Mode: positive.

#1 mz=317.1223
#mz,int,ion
95.0492,113,C6H7O+
123.0435,130,C7H7O2+ (loss of C7H14O6)
124.0415,174,
135.0427,133,
137.0603,150,C8H9O2+ (loss of C6H12O6)
149.0596,157,C9H9O2+ (loss of C5H12O6)
154.0586,154,
163.0421,166,
167.0355,147,
167.0655,152,
169.0876,113,
178.0623,265,C10H10O3+•
179.0319,287,
180.0426,128,C9H8O4+•
181.0524,138,
181.0827,142,
182.0570,596,C9H10O4+•
183.0635,212,
191.0669,181,
194.0567,999,C10H10O4+•
195.0615,147,
197.0809,553,C10H13O4+ (loss of C4H8O4)
204.0807,118,
208.0692,130,
209.0797,169,C11H13O4+ (loss of C3H8O4)
219.1010,159,C13H15O3+ (loss of CH6O5)
235.0979,121,C13H15O4+ (loss of CH6O4)
263.0852,125,
Assignment: Ion formula probably C14H21O8+. Estimated probability 0.57. Retention 135 s.
Candidates for C14H20O8 [M+H]+, with the chance of each: COCOC(c1cc(OC)c(OC)c(OC)c1)C1(O)OC1O: 0.14; not listed: 0.86

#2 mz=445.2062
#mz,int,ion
95.0929,67,
105.0690,88,C8H9+
119.0865,96,C9H11+
133.0672,91,
135.0795,79,C9H11O+
137.0938,87,
145.1007,97,C11H13+
147.0786,87,
149.0942,81,
159.0802,126,C11H11O+
159.1188,103,
161.0968,87,C11H13O+
169.0991,67,
171.0851,75,
172.0868,94,
173.1284,96,
175.0739,185,
176.0805,94,
187.1118,239,C13H15O+
193.0847,435,
199.1099,82,
201.1241,69,
211.1092,75,
217.1223,79,C14H17O2+
229.1190,73,
247.1310,360,
265.1432,999,C15H21O4+ (loss of C6H12O6)
266.1476,147,
Assignment: Likely dihydrophaseic acid 4-O-glucoside, CC(C=CC1(O)C2(C)COC1(C)CC(OC1OC(CO)C(O)C(O)C1O)C2)=CC(=O)O or a close isomer (C21H32O10, [M+H]+). A better scan would help confirm this. Estimated probability 0.77. Retention 149 s.
Candidates for C21H32O10 [M+H]+, with the chance of each: dihydrophaseic acid 4-O-glucoside, CC(C=CC1(O)C2(C)COC1(C)CC(OC1OC(CO)C(O)C(O)C1O)C2)=CC(=O)O: 0.77; not listed: 0.23

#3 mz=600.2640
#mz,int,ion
125.0574,70,
127.0406,70,
150.0605,83,
151.0355,81,
180.0667,72,C9H10NO3+
188.0806,83,
207.1012,72,C12H15O3+
220.1039,72,
227.1167,76,
233.0817,127,C13H13O4+
249.1111,999,C14H17O4+
250.1133,306,
259.0966,79,C15H15O4+
267.1540,123,
268.1707,74,C18H22NO+
283.1497,95,C22H19+
297.1669,86,
299.1468,79,
325.1226,76,C23H17O2+
325.1585,72,C24H21O+
352.0916,72,
353.1891,100,
357.1786,90,
397.1846,72,C20H29O8+
445.2334,86,
448.1333,74,
501.1565,86,
532.1553,72,
Assignment: [M+NH4]+ of C28H38O13; a weak lead is Lyoniresinol 9'-glucoside, COc1cc(C2c3c(cc(OC)c(O)c3OC)CC(CO)C2COC2OC(CO)C(O)C(O)C2O)cc(OC)c1O or something close to it. Class: Lignan glycosides. Estimated probability 0.68. Retention 151 s.
Candidates for C28H38O13 [M+NH4]+, with the chance of each: Lyoniresinol 9'-glucoside, COc1cc(C2c3c(cc(OC)c(O)c3OC)CC(CO)C2COC2OC(CO)C(O)C(O)C2O)cc(OC)c1O: 0.36; 5,5'-Dimethoxylariciresinol 4-O-glucoside, COc1cc(CC2COC(c3cc(OC)c(OC4OC(CO)C(O)C(O)C4O)c(OC)c3)C2CO)cc(OC)c1O: 0.06; COc1cc(C2c3c(cc(OC)c(OC)c3O)CC(COC3OC(CO)C(O)C(O)C3O)C2CO)cc(O)c1OC: 0.05; Lyoniresinol 9-glucoside, COc1cc(C2c3c(cc(OC)c(O)c3OC)CC(COC3OC(CO)C(O)C(O)C3O)C2CO)cc(OC)c1O: 0.04; COc1cc(C2c3c(cc(OC)c(OC)c3O)CC(CO)C2COC2OC(CO)C(O)C(O)C2O)cc(OC)c1O: 0.04; not listed: 0.45

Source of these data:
Source: Homo sapiens
Acquired on: maXis
Preparation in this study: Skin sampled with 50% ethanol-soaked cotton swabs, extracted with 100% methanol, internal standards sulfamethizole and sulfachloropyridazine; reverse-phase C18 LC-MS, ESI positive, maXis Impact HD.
This injection: clinical group: transplant recipients, chronic illness; extract: methanol 100%; method: reverse phase C18, ESI positive, maXis Impact HD; side: Left; treatment: immunosuppressant therapy after organ transplant; material: hand skin swab; time: clinic visit
Data set: ImmunosuppressantStudy Skin mzXML PUBLIC
